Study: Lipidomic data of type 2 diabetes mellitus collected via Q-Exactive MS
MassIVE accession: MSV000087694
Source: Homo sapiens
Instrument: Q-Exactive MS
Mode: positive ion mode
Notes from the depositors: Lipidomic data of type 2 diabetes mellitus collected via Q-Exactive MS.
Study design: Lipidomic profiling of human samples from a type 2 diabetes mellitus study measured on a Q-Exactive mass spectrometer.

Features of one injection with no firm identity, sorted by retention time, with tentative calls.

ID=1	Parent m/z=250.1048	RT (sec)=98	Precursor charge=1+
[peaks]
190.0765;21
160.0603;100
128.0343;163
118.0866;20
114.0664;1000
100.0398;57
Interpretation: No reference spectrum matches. No formula scored well. Fragments with one fitting formula: 128.0343 C5H6NO3+, 114.0664 C4H8N3O+, 100.0398 C4H6NO2+.

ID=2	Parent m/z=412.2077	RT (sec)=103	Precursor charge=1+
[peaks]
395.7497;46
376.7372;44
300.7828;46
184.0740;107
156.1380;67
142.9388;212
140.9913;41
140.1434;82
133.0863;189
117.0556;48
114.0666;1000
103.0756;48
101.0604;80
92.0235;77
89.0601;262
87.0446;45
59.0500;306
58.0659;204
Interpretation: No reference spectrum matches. No formula scored well. Fragments with one fitting formula: 133.0863 C6H13O3+, 114.0666 C4H8N3O+, 101.0604 C5H9O2+, 89.0601 C4H9O2+. Possible markers: 133.0863 (polyethylene glycol unit), 89.0601 (polyethylene glycol unit).

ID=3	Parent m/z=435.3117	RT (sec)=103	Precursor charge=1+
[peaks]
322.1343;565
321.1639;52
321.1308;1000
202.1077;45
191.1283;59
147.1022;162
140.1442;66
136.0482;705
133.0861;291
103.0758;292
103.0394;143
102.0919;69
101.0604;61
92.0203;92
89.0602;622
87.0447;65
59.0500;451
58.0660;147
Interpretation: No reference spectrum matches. No formula scored well. Fragments with one fitting formula: 147.1022 C7H15O3+, 140.1442 C9H18N+, 133.0861 C6H13O3+, 103.0758 C5H11O2+, 103.0394 C4H7O3+, 102.0919 C5H12NO+, 101.0604 C5H9O2+, 89.0602 C4H9O2+, 87.0447 C4H7O2+. Possible markers: 133.0861 (polyethylene glycol unit), 89.0602 (polyethylene glycol unit).
